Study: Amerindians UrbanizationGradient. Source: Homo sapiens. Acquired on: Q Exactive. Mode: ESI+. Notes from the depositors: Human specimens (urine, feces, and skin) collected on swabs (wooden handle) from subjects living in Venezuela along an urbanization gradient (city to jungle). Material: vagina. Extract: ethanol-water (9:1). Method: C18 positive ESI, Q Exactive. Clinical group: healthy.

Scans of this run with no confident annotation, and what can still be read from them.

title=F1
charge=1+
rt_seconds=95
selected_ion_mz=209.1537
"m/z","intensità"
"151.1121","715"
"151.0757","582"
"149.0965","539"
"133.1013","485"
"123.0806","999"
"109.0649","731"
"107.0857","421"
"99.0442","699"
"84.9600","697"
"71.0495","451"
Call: Ion C13H21O2+, likely [M+H]+ of C13H20O2; structure open.
Assigned peaks: 71.0495: C4H7O+ loss of C9H14O; 99.0442: C5H7O2+ loss of C8H14; 107.0857: C8H11+ loss of C5H10O2; 109.0649: C7H9O+ loss of C6H12O; 149.0965: C10H13O+ loss of C3H8O; 151.0757: C9H11O2+ loss of C4H10; 151.1121: C10H15O+ loss of C3H6O

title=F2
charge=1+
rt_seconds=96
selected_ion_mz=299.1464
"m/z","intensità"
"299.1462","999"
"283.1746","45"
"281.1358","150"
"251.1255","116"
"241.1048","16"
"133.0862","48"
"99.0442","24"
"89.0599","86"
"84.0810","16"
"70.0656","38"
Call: Losses from the precursor: H2O to 281.1358. By mass alone: 89.0599 C4H9O2+, 84.0810 C5H10N+, 70.0656 C4H8N+.

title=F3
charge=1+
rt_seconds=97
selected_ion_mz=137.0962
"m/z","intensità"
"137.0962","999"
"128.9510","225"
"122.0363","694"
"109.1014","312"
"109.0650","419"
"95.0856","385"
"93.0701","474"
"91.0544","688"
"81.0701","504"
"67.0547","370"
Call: The ion is C9H13O+.
Assigned peaks: 67.0547: C5H7+ loss of C4H6O; 81.0701: C6H9+ loss of C3H4O; 91.0544: C7H7+ loss of C2H6O; 93.0701: C7H9+ loss of C2H4O; 95.0856: C7H11+ loss of C2H2O; 109.0650: C7H9O+ loss of C2H4; 109.1014: C8H13+ loss of CO; 137.0962: C9H13O+ (precursor)

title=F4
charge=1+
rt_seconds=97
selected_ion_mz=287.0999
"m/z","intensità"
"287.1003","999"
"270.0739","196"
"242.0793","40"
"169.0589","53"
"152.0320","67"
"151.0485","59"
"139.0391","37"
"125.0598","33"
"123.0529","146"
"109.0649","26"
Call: [M+Na]+ of C13H16N2O4, probably Phenylacetylglutamine, NC(=O)CCC(NC(=O)Cc1ccccc1)C(=O)O.
Candidates for C13H16N2O4 [M+Na]+, with the chance of each: Phenylacetylglutamine, NC(=O)CCC(NC(=O)Cc1ccccc1)C(=O)O: 0.89; none of these: 0.11
Assigned peaks: 109.0649: C7H9O+ loss of C6H7N2NaO3; 123.0529: C4H8N2NaO+ loss of C9H8O3; 139.0391: C7H7O3+ loss of C6H9N2NaO; 151.0485: C5H8N2NaO2+ loss of C8H8O2; 152.0320: C5H7NNaO3+ loss of C8H9NO; 169.0589: C5H10N2NaO3+ loss of C8H6O; 242.0793: C12H13NNaO3+ loss of CH3NO; 270.0739: C13H13NNaO4+ loss of NH3; 287.1003: C13H16N2NaO4+ (precursor)

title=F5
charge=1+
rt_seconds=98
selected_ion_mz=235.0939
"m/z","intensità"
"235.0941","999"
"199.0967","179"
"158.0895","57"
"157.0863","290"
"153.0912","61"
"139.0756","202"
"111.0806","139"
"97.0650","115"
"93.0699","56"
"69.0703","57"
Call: Tentative composition C11H16NaO4+.
Assigned peaks: 69.0703: C5H9+ loss of C6H7NaO4; 93.0699: C7H9+ loss of C4H7NaO4; 97.0650: C6H9O+ loss of C5H7NaO3; 111.0806: C7H11O+ loss of C4H5NaO3; 139.0756: C8H11O2+ loss of C3H5NaO2; 153.0912: C9H13O2+ loss of C2H3NaO2; 157.0863: C8H13O3+ loss of C3H3NaO; 199.0967: C10H15O4+ loss of CHNa; 235.0941: C11H16NaO4+ (precursor)

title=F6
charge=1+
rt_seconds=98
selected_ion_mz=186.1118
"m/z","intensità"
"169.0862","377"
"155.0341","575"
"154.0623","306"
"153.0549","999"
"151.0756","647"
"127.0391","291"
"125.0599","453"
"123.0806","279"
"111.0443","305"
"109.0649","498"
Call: Ion C9H16NO3+, likely [M+NH4]+ of C9H12O3; structure open.
Candidates for C9H12O3 [M+NH4]+, with the chance of each: 1,2,3-trimethoxybenzene, COc1cccc(OC)c1OC: 0.06; 1,2,4-Trimethoxybenzene, COc1ccc(OC)c(OC)c1: 0.04; none of these: 0.90
Assigned peaks: 109.0649: C7H9O+ loss of C2H7NO2; 111.0443: C6H7O2+ loss of C3H9NO; 125.0599: C7H9O2+ loss of C2H7NO; 127.0391: C6H7O3+ loss of C3H9N; 151.0756: C9H11O2+ loss of H2O + NH3; 154.0623: C8H10O3+•; 169.0862: C9H13O3+ loss of NH3

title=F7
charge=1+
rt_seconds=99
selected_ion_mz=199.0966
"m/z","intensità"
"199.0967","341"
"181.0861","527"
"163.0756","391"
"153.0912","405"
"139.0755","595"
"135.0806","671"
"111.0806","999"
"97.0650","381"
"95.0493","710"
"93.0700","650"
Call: Losses from the precursor: H2O to 181.0861, 2 H2O to 163.0756, CH2O2 to 153.0912, C2H4O2 to 139.0755. By mass alone: 93.0700 C7H9+.

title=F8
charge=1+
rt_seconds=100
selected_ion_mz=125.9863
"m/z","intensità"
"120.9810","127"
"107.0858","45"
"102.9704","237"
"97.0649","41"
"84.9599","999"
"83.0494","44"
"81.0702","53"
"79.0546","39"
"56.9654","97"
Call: Reads as calcium adduct ion (CaC3H4NO2+).

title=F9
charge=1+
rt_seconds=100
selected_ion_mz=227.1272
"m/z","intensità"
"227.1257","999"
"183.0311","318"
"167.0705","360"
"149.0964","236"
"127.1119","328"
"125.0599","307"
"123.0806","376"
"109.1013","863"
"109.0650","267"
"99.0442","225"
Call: Ranked ion formulas (unconfirmed): C12H19O4+ (82% of fragment height). Under C12H19O4+: main product ions: 167.0705 C9H11O3+, 149.0964 C10H13O+, 127.1119 C8H15O+, 125.0599 C7H9O2+, 109.1013 C8H13+, 109.0650 C7H9O+, 99.0442 C5H7O2+.

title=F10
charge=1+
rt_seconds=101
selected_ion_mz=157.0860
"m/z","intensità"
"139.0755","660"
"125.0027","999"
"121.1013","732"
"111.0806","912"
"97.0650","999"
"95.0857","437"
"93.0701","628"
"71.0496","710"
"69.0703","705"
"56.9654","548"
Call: Ion C8H13O3+, likely [M+H]+ of C8H12O3; structure open.
Assigned peaks: 69.0703: C5H9+ loss of C3H4O3; 71.0496: C4H7O+ loss of C4H6O2; 93.0701: C7H9+ loss of CH2O2 + H2O; 95.0857: C7H11+ loss of CH2O3; 97.0650: C6H9O+ loss of C2H4O2; 111.0806: C7H11O+ loss of CH2O2; 139.0755: C8H11O2+ loss of H2O

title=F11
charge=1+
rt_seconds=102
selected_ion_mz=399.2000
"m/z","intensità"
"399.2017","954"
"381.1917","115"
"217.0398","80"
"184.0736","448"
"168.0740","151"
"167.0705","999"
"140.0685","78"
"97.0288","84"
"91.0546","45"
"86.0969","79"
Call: By mass alone: 97.0288 C5H5O2+, 86.0969 C5H12N+.

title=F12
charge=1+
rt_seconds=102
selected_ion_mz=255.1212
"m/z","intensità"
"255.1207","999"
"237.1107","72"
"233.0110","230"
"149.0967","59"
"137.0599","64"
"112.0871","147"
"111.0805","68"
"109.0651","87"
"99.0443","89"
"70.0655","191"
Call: Losses from the precursor: H2O to 237.1107. By mass alone: 70.0655 C4H8N+.

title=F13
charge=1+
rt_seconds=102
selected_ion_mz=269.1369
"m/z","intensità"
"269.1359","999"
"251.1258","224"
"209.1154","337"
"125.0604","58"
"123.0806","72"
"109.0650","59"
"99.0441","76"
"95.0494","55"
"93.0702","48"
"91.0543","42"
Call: Losses from the precursor: H2O to 251.1258, C2H4O2 to 209.1154. By mass alone: 93.0702 C7H9+, 91.0543 C7H7+.

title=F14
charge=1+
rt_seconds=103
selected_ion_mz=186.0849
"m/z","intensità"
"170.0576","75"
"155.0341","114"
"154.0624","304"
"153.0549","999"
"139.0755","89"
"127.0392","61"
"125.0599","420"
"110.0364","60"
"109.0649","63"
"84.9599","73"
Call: Ion C9H13O4+, likely [M+H]+ of C9H12O4; structure open. What was isolated is the M+1 isotope of that ion.

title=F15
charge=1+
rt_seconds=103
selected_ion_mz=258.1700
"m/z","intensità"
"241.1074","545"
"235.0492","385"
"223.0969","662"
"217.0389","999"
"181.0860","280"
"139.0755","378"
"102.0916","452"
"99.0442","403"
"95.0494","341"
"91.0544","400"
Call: The ion is C13H24NO4+.
Assigned peaks: 91.0544: C7H7+ loss of C6H17NO4; 95.0494: C6H7O+ loss of C7H17NO3; 99.0442: C5H7O2+ loss of C8H17NO2; 139.0755: C8H11O2+ loss of C5H13NO2; 181.0860: C10H13O3+ loss of C3H11NO

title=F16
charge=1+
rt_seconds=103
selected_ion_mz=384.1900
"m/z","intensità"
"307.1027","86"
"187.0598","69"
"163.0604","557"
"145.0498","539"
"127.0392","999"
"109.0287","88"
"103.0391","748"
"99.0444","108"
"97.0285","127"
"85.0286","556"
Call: By mass alone: 103.0391 C4H7O3+, 85.0286 C4H5O2+.

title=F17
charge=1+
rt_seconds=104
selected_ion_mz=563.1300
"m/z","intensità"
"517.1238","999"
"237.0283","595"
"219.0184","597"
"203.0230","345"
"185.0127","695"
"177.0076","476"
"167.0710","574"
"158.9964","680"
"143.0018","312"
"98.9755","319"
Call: Losses from the precursor: CH2O2 to 517.1238. Ranked ion formulas (unconfirmed): C19H33O15P2+ (100% of fragment height).

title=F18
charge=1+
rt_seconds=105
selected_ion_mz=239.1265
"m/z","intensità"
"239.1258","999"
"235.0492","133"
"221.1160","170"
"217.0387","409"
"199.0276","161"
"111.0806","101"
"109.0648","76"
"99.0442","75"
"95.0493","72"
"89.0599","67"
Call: Losses from the precursor: H2O to 221.1160. By mass alone: 89.0599 C4H9O2+.

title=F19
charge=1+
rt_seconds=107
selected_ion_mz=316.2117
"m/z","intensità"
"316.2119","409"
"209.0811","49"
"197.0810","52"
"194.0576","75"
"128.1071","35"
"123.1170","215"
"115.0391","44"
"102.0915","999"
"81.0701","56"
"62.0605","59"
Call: Ion C16H30NO5+, likely [M+H]+ of C16H29NO5; structure open. Class: Fatty Acyls.
Candidates for C16H29NO5 [M+H]+, with the chance of each: COC(=O)CCC(=O)OCCN1C(C)(C)CC(O)CC1(C)C: 0.11; CC1(C)CC(OC(=O)CCCC(=O)O)CC(C)(C)N1CCO (in silico): 0.03; COC(=O)CCC(=O)OC1CC(C)(C)N(CCO)C(C)(C)C1 (in silico): 0.03; none of these: 0.83
Assigned peaks: 62.0605: C2H8NO+; 81.0701: C6H9+; 102.0915: C5H12NO+; 115.0391: C5H7O3+; 123.1170: C9H15+ loss of C7H15NO5; 316.2119: C16H30NO5+ (precursor)

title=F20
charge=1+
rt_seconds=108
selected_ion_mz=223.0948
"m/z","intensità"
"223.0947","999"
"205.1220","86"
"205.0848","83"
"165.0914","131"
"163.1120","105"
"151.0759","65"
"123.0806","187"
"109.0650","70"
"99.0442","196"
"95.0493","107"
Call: Tentative composition C10H16NaO4+.
Assigned peaks: 95.0493: C6H7O+ loss of C4H9NaO3; 99.0442: C5H7O2+ loss of C5H9NaO2; 109.0650: C7H9O+ loss of C3H7NaO3; 151.0759: C9H11O2+ loss of CH5NaO2; 165.0914: C10H13O2+ loss of H3NaO2; 205.0848: C10H14NaO3+ loss of H2O; 223.0947: C10H16NaO4+ (precursor)

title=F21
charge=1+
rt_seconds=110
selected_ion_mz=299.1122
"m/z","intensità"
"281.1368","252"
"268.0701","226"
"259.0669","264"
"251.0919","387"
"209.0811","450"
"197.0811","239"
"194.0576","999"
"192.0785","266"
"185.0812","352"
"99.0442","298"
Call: The ion is C14H19O7+. A better scan would help confirm this.
Assigned peaks: 99.0442: C5H7O2+; 185.0812: C9H13O4+ loss of C5H6O3; 192.0785: C11H12O3+•; 194.0576: C10H10O4+•; 197.0811: C10H13O4+ loss of C4H6O3; 209.0811: C11H13O4+ loss of C3H6O3; 251.0919: C13H15O5+ loss of CH4O2

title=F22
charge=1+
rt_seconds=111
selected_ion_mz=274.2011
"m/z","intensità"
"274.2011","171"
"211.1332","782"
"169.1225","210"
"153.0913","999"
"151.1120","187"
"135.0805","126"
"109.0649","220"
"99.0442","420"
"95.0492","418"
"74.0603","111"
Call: The ion is C14H28NO4+. A better scan would help confirm this.
Assigned peaks: 95.0492: C6H7O+ loss of C8H21NO3; 99.0442: C5H7O2+ loss of C9H21NO2; 109.0649: C7H9O+ loss of C7H19NO3; 169.1225: C10H17O2+ loss of C4H11NO2; 211.1332: C12H19O3+ loss of C2H9NO; 274.2011: C14H28NO4+ (precursor)

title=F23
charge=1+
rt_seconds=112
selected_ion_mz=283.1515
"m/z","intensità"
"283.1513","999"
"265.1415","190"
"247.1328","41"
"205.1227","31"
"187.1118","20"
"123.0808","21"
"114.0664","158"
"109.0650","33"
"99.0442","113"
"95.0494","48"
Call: Tentative composition C13H24NaO5+. A better scan would help confirm this.
Assigned peaks: 95.0494: C6H7O+ loss of C7H17NaO4; 99.0442: C5H7O2+ loss of C8H17NaO3; 109.0650: C7H9O+ loss of C6H15NaO4; 187.1118: C13H15O+ loss of H9NaO4; 205.1227: C13H17O2+ loss of H7NaO3; 265.1415: C13H22NaO4+ loss of H2O; 283.1513: C13H24NaO5+ (precursor)

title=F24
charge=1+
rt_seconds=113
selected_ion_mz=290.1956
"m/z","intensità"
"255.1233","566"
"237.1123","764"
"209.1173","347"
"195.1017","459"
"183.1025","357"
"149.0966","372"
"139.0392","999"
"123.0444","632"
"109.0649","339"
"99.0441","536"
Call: Tentative composition C14H28NO5+. A better scan would help confirm this.
Assigned peaks: 99.0441: C5H7O2+ loss of C9H21NO3; 109.0649: C7H9O+ loss of C7H19NO4; 123.0444: C7H7O2+ loss of C7H21NO3; 139.0392: C7H7O3+ loss of C7H21NO2; 149.0966: C10H13O+ loss of C4H15NO4; 195.1017: C11H15O3+ loss of C3H13NO2; 209.1173: C12H17O3+ loss of C2H11NO2

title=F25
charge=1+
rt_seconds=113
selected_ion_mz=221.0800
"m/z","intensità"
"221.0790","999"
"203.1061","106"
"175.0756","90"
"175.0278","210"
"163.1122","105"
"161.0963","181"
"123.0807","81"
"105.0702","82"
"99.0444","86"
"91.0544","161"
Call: Tentative composition C10H14NaO4+. This ion alone may not settle the call.
Assigned peaks: 91.0544: C7H7+ loss of C3H7NaO4; 99.0444: C5H7O2+ loss of C5H7NaO2; 105.0702: C8H9+ loss of C2H5NaO4; 221.0790: C10H14NaO4+ (precursor)

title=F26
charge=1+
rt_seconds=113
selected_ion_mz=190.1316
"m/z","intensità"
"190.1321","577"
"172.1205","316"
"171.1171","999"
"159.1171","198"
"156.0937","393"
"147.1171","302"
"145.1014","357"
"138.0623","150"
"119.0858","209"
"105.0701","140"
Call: Unassigned.

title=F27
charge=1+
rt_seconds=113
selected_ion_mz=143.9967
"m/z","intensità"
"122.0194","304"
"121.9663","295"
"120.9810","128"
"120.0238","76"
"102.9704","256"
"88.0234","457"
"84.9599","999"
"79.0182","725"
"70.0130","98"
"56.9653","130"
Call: Reads as inorganic or metal-containing ion. A better scan would help confirm this.

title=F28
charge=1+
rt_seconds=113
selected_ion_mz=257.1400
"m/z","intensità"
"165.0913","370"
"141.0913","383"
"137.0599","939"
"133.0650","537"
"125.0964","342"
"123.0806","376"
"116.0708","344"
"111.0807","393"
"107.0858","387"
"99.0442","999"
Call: By mass alone: 107.0858 C8H11+.

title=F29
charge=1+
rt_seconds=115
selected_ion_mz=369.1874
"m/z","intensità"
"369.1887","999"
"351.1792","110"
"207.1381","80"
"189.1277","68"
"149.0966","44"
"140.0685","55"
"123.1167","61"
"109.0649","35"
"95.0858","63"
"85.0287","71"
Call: By mass alone: 149.0966 C10H13O+, 123.1167 C9H15+, 95.0858 C7H11+, 85.0287 C4H5O2+.

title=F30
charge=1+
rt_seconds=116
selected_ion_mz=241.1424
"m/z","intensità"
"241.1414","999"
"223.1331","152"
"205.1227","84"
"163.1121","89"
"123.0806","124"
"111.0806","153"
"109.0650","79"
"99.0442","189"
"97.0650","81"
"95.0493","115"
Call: Losses from the precursor: H2O to 223.1331. Ranked ion formulas (unconfirmed): C13H21O4+ (100% of fragment height). If right, neutral C13H20O4, [M+H]+. Under C13H21O4+: fragments: 223.1331 C13H19O3+, 205.1227 C13H17O2+, 163.1121 C11H15O+, 111.0806 C7H11O+, 109.0650 C7H9O+, 99.0442 C5H7O2+, 97.0650 C6H9O+, 95.0493 C6H7O+.

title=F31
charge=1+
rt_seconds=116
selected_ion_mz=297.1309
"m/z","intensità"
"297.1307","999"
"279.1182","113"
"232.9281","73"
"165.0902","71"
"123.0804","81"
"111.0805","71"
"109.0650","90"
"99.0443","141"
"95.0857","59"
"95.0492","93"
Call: Losses from the precursor: C5H8O4 to 165.0902. By mass alone: 95.0857 C7H11+.

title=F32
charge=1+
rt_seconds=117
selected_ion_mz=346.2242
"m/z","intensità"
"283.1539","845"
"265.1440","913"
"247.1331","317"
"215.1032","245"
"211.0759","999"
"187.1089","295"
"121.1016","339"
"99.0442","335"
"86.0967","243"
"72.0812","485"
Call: Tentative composition C17H32NO6+. A better scan would help confirm this.
Assigned peaks: 72.0812: C4H10N+; 86.0967: C5H12N+; 99.0442: C5H7O2+; 247.1331: C15H19O3+ loss of C2H13NO3; 265.1440: C15H21O4+ loss of C2H11NO2; 283.1539: C15H23O5+ loss of C2H9NO

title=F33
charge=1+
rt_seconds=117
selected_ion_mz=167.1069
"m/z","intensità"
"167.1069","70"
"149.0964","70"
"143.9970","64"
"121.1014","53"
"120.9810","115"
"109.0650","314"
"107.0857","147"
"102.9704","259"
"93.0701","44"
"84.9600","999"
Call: Ion C10H15O2+, likely [M+H]+ of C10H14O2; structure open. Some main peaks are unassigned, so the spectrum may be mixed.

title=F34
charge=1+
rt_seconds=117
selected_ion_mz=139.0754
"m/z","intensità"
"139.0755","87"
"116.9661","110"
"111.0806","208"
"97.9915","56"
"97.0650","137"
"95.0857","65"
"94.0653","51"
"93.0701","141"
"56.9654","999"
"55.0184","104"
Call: The ion is C8H11O2+. Some main peaks are unassigned, so the spectrum may be mixed.
